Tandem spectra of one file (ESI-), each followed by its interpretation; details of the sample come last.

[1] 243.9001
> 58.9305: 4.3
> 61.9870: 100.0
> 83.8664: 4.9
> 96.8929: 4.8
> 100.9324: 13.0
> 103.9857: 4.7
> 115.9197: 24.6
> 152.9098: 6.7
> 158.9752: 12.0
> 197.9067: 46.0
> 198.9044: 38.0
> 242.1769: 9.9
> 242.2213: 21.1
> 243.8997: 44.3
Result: Reads as inorganic or metal-containing ion. Estimated probability 0.80. RT 610 s. CE 24.

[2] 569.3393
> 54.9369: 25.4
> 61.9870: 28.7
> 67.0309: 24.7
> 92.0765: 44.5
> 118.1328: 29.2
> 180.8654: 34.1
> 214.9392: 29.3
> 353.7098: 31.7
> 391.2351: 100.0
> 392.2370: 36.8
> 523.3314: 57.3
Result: Losses from the precursor: CH2O2 to 523.3314. Formula: undetermined. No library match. RT 610 s. CE 24.

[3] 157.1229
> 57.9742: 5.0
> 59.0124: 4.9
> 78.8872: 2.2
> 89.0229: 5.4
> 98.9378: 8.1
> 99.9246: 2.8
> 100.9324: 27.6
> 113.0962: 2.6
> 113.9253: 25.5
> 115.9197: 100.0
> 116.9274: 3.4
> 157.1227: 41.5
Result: Best ion formula, uncertain: C9H17O2-. Some main peaks are unassigned, so the spectrum may be mixed. The spectrum may be mixed. RT 607 s. CE 24.

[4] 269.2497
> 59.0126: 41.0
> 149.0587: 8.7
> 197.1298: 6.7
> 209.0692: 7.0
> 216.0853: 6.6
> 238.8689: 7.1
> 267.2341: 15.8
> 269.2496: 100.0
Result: Composition C17H33O2-; not identified further. The spectrum may be mixed. RT 615 s. CE 24.

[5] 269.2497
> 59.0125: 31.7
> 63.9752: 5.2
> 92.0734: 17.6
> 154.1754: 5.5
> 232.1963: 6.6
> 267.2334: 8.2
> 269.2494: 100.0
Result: C17H33O2-; most likely C17H34O2 as [M-H]-. No structure assigned. The spectrum may be mixed. RT 604 s. CE 24.

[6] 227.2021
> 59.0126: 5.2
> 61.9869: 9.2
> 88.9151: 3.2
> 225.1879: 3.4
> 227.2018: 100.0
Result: Best ion formula, uncertain: C14H27O2-. This scan alone may not settle the call. RT 614 s. CE 24.

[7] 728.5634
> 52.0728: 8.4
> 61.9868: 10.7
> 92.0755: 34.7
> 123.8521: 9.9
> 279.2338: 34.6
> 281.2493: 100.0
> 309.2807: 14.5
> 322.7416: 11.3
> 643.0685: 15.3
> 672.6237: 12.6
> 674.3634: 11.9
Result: Composition C41H79NO7P-; not identified further. Likely class: Glycerophospholipids. This scan alone may not settle the call. Estimated probability 0.96. RT 606 s. CE 24.
Peak formulas, by exact mass: 279.2338 C18H31O2-; 281.2493 C18H33O2-; 309.2807 C20H37O2-

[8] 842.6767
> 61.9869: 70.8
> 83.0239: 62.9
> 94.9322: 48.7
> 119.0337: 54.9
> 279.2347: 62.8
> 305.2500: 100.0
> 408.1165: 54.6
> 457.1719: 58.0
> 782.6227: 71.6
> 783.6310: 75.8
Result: Best ion formula, uncertain: C48H92NO10-. The spectrum may be mixed. RT 604 s. CE 24.

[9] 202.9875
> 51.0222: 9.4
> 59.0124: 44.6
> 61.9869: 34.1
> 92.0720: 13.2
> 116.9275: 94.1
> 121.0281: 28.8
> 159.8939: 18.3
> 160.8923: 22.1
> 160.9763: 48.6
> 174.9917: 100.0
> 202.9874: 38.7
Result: Losses from the precursor: CO to 174.9917, C2H2O to 160.9763. Formula: undetermined. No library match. RT 615 s. CE 24.

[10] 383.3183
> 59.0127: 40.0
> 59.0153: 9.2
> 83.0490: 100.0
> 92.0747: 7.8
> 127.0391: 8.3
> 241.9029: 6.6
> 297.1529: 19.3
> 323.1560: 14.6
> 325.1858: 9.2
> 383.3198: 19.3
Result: Best ion formula, uncertain: C23H43O4-. Estimated probability 0.58. RT 614 s. CE 24.
Peak formulas, by exact mass: 59.0127 C2H3O2-; 59.0153 C2H3O2-; 83.0490 C5H7O-; 127.0391 C6H7O3-; 383.3198 precursor
Possible structures for C23H44O4 [M-H]- (probability): 6-heptadecan-9-yloxy-6-oxohexanoic acid, CCCCCCCCC(CCCCCCCC)OC(=O)CCCCC(=O)O 7%; 6-heptadecoxy-6-oxohexanoic acid, CCCCCCCCCCCCCCCCCOC(=O)CCCCC(=O)O 3%; other 90%

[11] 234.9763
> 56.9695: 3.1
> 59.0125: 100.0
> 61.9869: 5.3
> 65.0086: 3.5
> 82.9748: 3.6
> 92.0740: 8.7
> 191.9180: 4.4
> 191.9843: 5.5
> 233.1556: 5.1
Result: Tentative formulas, best first: C3H9O8P2- 0.09. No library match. RT 607 s. CE 24.

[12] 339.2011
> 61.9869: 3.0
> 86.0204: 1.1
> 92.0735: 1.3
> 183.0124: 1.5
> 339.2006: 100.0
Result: Best ion formula, uncertain: C19H31O3S-. This scan alone may not settle the call. RT 608 s. CE 24.

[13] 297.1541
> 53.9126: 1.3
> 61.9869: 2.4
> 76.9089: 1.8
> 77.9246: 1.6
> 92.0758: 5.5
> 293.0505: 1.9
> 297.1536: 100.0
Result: Composition C16H25O3S-; not identified further. This scan alone may not settle the call. RT 612 s. CE 24.

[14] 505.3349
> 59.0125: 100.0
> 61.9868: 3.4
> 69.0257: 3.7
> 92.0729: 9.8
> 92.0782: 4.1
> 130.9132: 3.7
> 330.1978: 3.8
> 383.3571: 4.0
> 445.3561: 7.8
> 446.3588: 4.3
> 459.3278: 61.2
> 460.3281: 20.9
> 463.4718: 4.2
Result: Losses from the precursor: CH2O2 to 459.3278. Formula: undetermined. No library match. The spectrum may be mixed. RT 611 s. CE 24.

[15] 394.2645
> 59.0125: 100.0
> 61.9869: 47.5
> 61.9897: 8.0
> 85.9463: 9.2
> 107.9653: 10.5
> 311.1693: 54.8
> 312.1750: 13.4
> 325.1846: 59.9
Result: Tentative formulas, best first: C19H40NO5S- 0.10. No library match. RT 615 s. CE 24.

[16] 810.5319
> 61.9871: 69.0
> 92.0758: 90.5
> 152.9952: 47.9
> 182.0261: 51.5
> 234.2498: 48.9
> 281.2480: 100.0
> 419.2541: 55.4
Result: Best ion formula, uncertain: C44H77NO10P-. Likely class: Glycerophospholipids. This scan alone may not settle the call. Estimated probability 0.72. RT 613 s. CE 24.
Peak formulas, by exact mass: 152.9952 C3H6O5P-; 281.2480 C18H33O2-

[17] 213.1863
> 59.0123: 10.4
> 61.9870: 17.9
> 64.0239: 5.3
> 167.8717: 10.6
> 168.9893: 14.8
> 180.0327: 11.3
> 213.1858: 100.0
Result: Best ion formula, uncertain: C13H25O2-. This scan alone may not settle the call. RT 607 s. CE 24.

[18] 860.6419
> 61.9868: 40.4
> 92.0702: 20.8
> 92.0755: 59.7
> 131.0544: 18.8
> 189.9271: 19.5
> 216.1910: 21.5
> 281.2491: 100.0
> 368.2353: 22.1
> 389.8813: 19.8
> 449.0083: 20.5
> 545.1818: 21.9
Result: Best ion formula, uncertain: C47H91NO10P-. Estimated probability 0.69. RT 612 s. CE 24.
Peak formulas, by exact mass: 281.2491 C18H33O2-; 368.2353 C20H35NO3P-

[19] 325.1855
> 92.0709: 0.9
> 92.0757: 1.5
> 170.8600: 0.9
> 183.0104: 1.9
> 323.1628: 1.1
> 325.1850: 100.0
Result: Composition C18H29O3S-; not identified further. This scan alone may not settle the call. RT 609 s. CE 24.

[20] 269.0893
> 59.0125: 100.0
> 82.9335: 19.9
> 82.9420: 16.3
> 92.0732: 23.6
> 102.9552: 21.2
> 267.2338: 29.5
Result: Tentative formulas, best first: C10H13N4O5- 0.32. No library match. The spectrum may be mixed. RT 606 s. CE 24.

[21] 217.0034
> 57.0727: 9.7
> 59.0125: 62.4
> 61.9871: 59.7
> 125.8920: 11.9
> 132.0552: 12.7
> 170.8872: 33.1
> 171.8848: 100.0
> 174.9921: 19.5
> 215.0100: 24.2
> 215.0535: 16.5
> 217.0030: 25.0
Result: Losses from the precursor: C2H2O to 174.9921. Formula: undetermined. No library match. RT 604 s. CE 24.

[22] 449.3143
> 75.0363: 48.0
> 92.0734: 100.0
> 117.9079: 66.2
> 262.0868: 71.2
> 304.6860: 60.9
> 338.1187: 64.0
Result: Best ion formula, uncertain: C23H45O8-. May be an in-source fragment. Some main peaks are unassigned, so the spectrum may be mixed. RT 611 s. CE 24.

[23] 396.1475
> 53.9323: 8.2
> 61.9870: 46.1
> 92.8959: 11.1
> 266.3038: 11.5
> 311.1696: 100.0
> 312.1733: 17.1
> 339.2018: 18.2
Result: Best ion formula, uncertain: C22H22NO6-. May be an in-source fragment. Some main peaks are unassigned, so the spectrum may be mixed. RT 616 s. CE 24.

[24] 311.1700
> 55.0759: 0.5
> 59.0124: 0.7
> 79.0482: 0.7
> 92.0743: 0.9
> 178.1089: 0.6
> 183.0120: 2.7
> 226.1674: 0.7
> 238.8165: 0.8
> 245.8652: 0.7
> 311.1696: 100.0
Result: Composition C17H27O3S-; not identified further. This scan alone may not settle the call. RT 614 s. CE 24.

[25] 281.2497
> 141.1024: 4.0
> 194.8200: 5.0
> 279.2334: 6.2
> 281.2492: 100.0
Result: Best ion formula, uncertain: C18H33O2-. This scan alone may not settle the call. RT 607 s. CE 24.

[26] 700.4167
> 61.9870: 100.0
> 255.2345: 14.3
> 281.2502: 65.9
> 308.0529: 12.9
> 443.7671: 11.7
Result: Tentative formulas, best first: C32H62NO15- 0.21; C37H63ClNO9- 0.11. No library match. RT 615 s. CE 24.

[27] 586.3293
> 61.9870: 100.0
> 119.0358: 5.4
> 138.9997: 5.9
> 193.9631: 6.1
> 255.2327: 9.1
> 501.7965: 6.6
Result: Formula: undetermined. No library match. RT 610 s. CE 24.

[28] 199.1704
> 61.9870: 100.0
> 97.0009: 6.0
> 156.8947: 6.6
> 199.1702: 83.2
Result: Reads as inorganic or metal-containing ion. This scan alone may not settle the call. Estimated probability 0.78. The spectrum may be mixed. RT 610 s. CE 24.

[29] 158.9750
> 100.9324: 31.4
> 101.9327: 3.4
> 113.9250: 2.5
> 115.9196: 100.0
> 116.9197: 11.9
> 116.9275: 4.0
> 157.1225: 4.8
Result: Reads as inorganic or metal-containing ion. Estimated probability 0.80. RT 608 s. CE 24.

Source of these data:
Organism or sample type: Homo sapiens
Acquired on: Thermo Q Exactive Orbitrap
Run details: material: cultured cells; genotype: IFITM3 overexpression; strain: K562; chromatography: Reversed phase; ACQUITY UPLC HSS T3 (150 x 2.1mm,1.8um); group: K562 Oe-IFITM3
Title: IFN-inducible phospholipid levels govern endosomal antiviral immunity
